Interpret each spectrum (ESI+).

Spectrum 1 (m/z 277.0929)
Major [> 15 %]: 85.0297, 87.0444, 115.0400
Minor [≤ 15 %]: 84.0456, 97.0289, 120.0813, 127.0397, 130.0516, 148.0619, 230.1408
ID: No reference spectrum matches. No confident formula. Neutral losses: C6H10O5 to 115.0400. Small ions: 127.0397 C6H7O3+, 120.0813 C8H10N+, 115.0400 C5H7O3+, 97.0289 C5H5O2+, 87.0444 C4H7O2+, 84.0456 C4H6NO+. RT 0.4 min.

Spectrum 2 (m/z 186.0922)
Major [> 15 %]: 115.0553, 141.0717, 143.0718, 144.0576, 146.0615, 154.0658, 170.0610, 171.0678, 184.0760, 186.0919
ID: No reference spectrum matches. No confident formula. Neutral losses: CH4O to 154.0658, CH3NO to 141.0717. Small ions: 115.0553 C9H7+. RT 0.4 min.

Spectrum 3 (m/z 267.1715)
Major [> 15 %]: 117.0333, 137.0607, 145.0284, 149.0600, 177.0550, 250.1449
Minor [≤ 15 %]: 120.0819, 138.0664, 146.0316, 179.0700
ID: Ion formula probably C14H23N2O3+. Confidence 0.68. RT 1.0 min.
Assigned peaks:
117.0333 C8H5O+ (C6H18N2O2 lost)
120.0819 C8H10N+ (C6H13NO3 lost)
137.0607 C8H9O2+ (C6H14N2O lost)
145.0284 C9H5O2+ (C5H18N2O lost)
149.0600 C9H9O2+ (C5H14N2O lost)
250.1449 C14H20NO3+ (NH3 lost)
Candidates, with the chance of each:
COc1cc(CCC(=O)NCCCCN)ccc1O as [M+H]+: 0.15
COc1cc(C=CC(=O)NCC(C)C)ccc1O as [M+NH4]+: 0.13
N-butyl-3-(4-hydroxy-3-methoxyphenyl)prop-2-enamide, CCCCNC(=O)C=Cc1ccc(O)c(OC)c1 as [M+NH4]+: 0.04
not listed: 0.68

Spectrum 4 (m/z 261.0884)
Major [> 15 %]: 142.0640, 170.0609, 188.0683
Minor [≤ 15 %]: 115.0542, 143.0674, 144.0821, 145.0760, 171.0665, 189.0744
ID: [M+H]+ of C13H12N2O4; best candidate, uncertain: O=C(O)C1Cc2c([nH]c3ccccc23)C(C(=O)O)N1. Confidence 0.59. RT 1.5 min.
Assigned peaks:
115.0542 C9H7+ (C4H6N2O4 lost)
144.0821 C10H10N+ (C3H3NO4 lost)
145.0760 C9H9N2+ (C4H4O4 lost)
170.0609 C11H8NO+ (C2H5NO3 lost)
Candidates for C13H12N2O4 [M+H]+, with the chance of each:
O=C(O)C1Cc2c([nH]c3ccccc23)C(C(=O)O)N1: 0.59
not listed: 0.41

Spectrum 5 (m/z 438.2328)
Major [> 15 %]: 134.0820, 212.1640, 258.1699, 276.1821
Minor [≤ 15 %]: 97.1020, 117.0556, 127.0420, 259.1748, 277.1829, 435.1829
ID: Ion formula probably C19H36NO10+. Class: Fatty Acyls. Confidence 0.82. RT 3.0 min.
Assigned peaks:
97.1020 C7H13+
117.0556 C5H9O3+
134.0820 C5H12NO3+
276.1821 C13H26NO5+ (C6H10O5 lost)

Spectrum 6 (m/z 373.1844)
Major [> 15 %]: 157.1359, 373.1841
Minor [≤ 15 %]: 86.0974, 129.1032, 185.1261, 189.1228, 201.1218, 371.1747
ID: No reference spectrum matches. No confident formula. Small ions: 129.1032 C6H13N2O+, 86.0974 C5H12N+. Possible markers: 86.0974 (leucine or isoleucine immonium). RT 3.1 min.

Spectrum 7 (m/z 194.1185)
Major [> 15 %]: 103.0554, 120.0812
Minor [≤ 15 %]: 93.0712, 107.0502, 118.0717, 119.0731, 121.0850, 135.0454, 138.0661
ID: [M+H]+ of C11H15NO2; best candidate, uncertain: Ethyl L-phenylalanate, CCOC(=O)C(N)Cc1ccccc1. Class: Carboxylic acids and derivatives. Confidence 0.63. RT 3.1 min.
Assigned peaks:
93.0712 C7H9+ (C4H7NO2 lost)
103.0554 C8H7+ (C3H9NO2 lost)
107.0502 C7H7O+ (C4H9NO lost)
120.0812 C8H10N+ (C3H6O2 lost)
135.0454 C8H7O2+ (C3H9N lost)
Candidates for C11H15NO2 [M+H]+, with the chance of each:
Ethyl L-phenylalanate, CCOC(=O)C(N)Cc1ccccc1: 0.63
not listed: 0.37

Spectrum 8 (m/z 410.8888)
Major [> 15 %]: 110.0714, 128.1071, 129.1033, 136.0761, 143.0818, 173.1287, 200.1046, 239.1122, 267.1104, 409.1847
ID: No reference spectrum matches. No confident formula. Small ions: 143.0818 C6H11N2O2+, 129.1033 C6H13N2O+, 110.0714 C5H8N3+. Possible markers: 110.0714 (histidine immonium). RT 3.2 min.

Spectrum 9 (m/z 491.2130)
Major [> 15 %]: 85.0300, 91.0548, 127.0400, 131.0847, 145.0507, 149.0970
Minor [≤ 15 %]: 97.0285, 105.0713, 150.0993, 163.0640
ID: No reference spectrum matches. No confident formula. Small ions: 149.0970 C10H13O+, 127.0400 C6H7O3+, 91.0548 C7H7+. Possible markers: 91.0548 (benzyl or tropylium). RT 3.2 min.

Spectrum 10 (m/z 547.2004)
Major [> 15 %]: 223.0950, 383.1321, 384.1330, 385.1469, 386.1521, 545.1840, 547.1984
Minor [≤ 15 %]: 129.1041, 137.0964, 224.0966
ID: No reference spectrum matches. No confident formula. Neutral losses: C6H10O5 to 385.1469, C12H20O10 to 223.0950. RT 3.3 min.

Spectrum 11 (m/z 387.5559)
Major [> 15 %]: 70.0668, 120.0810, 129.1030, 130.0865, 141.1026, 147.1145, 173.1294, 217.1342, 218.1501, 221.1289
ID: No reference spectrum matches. No confident formula. Small ions: 173.1294 C8H17N2O2+, 129.1030 C6H13N2O+, 120.0810 C8H10N+. Possible markers: 120.0810 (phenylalanine immonium). RT 3.5 min.

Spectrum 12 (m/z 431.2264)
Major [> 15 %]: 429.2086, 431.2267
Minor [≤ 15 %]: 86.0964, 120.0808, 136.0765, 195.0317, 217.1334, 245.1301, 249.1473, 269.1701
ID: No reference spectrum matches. No confident formula. Small ions: 136.0765 C8H10NO+, 120.0808 C8H10N+, 86.0964 C5H12N+. Possible markers: 120.0808 (phenylalanine immonium). RT 3.5 min.

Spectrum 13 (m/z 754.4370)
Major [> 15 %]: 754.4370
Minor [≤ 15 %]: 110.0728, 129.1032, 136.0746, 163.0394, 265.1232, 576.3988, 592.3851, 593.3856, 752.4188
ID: A weak lead: Hex2Cer 25:3;O2, C37H65NO13, [M+Na]+. Confidence 0.60. RT 3.9 min.
Assigned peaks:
136.0746 C6H11NNaO+
163.0394 C9H7O3+
265.1232 C18H17O2+
592.3851 C31H55NNaO8+ (C6H10O5 lost)
754.4370 precursor

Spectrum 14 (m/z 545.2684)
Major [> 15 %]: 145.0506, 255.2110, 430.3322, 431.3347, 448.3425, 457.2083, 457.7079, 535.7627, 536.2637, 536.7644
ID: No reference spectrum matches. No confident formula. RT 4.1 min.

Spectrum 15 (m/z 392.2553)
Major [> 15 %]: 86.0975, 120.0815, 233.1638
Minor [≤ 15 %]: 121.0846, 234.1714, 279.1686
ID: [M+H]+ of C21H33N3O4; a weak lead is Phe-Leu-Ile, CCC(C)C(NC(=O)C(CC(C)C)NC(=O)C(N)Cc1ccccc1)C(=O)O or something close to it. Class: Polypeptides. Confidence 0.53. RT 4.2 min.
Assigned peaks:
86.0975 C5H12N+
120.0815 C8H10N+

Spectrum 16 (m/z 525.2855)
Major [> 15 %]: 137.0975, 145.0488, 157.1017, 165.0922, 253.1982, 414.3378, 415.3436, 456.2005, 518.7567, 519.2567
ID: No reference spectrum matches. No confident formula. Small ions: 157.1017 C12H13+, 137.0975 C9H13O+. RT 4.5 min.

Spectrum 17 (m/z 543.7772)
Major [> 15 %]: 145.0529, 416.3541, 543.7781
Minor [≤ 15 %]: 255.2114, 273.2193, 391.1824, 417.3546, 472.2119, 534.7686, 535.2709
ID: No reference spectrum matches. No confident formula. RT 4.5 min.

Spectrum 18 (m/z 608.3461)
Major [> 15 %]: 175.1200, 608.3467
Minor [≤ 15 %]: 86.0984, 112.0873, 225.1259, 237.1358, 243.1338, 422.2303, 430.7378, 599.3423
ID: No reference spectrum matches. No confident formula. Small ions: 112.0873 C5H10N3+. RT 4.6 min.

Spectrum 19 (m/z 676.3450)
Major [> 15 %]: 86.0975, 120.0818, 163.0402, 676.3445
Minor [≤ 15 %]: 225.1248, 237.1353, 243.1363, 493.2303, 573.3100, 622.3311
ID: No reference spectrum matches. No confident formula. Small ions: 120.0818 C8H10N+, 86.0975 C5H12N+. Possible markers: 120.0818 (phenylalanine immonium), 86.0975 (leucine or isoleucine immonium). RT 4.6 min.

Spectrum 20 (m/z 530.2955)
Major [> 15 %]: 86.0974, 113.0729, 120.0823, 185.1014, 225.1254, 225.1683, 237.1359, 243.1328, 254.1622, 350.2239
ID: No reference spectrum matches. No confident formula. Small ions: 86.0974 C5H12N+. Possible markers: 86.0974 (leucine or isoleucine immonium). RT 4.9 min.

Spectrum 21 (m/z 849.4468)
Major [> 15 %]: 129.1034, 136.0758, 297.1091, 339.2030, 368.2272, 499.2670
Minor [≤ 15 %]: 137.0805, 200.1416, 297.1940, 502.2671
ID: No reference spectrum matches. No confident formula. Small ions: 129.1034 C6H13N2O+. RT 4.9 min.

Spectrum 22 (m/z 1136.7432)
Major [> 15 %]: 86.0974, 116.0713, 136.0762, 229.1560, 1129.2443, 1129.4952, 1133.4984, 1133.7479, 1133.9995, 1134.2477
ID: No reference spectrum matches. No confident formula. Small ions: 116.0713 C5H10NO2+, 86.0974 C5H12N+. Possible markers: 86.0974 (leucine or isoleucine immonium). RT 5.2 min.

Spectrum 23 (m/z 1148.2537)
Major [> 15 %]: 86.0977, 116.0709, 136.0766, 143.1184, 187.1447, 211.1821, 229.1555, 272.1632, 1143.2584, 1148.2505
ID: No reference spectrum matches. No confident formula. Small ions: 136.0766 C8H10NO+, 116.0709 C5H10NO2+. Possible markers: 136.0766 (tyrosine immonium). RT 5.2 min.

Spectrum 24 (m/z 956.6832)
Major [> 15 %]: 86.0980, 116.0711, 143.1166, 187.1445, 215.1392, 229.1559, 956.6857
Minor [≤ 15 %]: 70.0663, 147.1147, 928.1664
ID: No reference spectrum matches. No confident formula. Small ions: 116.0711 C5H10NO2+, 70.0663 C4H8N+. RT 5.3 min.

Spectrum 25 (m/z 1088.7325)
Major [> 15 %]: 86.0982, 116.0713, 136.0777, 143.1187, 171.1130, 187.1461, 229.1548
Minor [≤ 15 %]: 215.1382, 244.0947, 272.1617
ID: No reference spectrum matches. No confident formula. Small ions: 143.1187 C7H15N2O+, 116.0713 C5H10NO2+. RT 5.4 min.

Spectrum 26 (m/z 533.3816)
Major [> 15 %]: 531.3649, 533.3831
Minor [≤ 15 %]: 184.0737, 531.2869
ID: Ion formula probably C30H54NaO6+. A better scan would help confirm this. RT 6.1 min.

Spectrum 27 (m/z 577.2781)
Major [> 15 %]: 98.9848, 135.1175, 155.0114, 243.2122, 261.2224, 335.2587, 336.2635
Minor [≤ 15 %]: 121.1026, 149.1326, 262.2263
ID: Ion formula probably C27H46O11P+. Confidence 0.78. RT 6.2 min.
Assigned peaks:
98.9848 H4O4P+
121.1026 C9H13+
135.1175 C10H15+
149.1326 C11H17+
155.0114 C3H8O5P+
243.2122 C18H27+
261.2224 C18H29O+
335.2587 C21H35O3+

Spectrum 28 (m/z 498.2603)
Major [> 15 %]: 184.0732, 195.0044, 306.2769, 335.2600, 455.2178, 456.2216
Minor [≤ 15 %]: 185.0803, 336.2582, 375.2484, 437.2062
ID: A weak lead: LPE 18:3, C23H42NO7P, [M+Na]+. Confidence 0.62. RT 6.5 min.
Assigned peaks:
184.0732 C9H12O4+•
185.0803 C7H14NaO4+
195.0044 C3H9NaO6P+
306.2769 C18H37NNaO+ (C5H5O6P lost)
335.2600 C21H35O3+ (C2H7NNaO4P lost)
455.2178 C21H37NaO7P+ (C2H5N lost)

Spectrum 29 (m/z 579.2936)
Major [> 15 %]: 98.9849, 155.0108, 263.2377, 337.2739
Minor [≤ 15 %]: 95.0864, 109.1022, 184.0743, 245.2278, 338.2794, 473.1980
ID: Ion formula probably C27H48O11P+. Class: Glycerophospholipids. Confidence 0.80. RT 6.5 min.
Assigned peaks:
95.0864 C7H11+
98.9849 H4O4P+
109.1022 C8H13+
155.0108 C3H8O5P+
245.2278 C18H29+
263.2377 C18H31O+

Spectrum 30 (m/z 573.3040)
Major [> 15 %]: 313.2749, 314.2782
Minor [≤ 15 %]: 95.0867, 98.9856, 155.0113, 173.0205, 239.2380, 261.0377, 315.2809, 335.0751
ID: Likely the lipid LPI 16:0 (C25H49O12P, [M+H]+). Confidence 0.90. RT 6.7 min.
Assigned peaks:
155.0113 C3H8O5P+
239.2380 C16H31O+
313.2749 C19H37O3+

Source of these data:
Species: Solanum lycopersicum
Acquired on: maXis
Run details: method: C18 reverse phase, positive ESI, maXis Impact; material: tomato fruit; treatment: canned; organic: no; extract: ethanol-water (19:1); setting: Grocery Store; strain: tomato
Dataset: Sytem wide MS class 2018 Food group 2 tomato
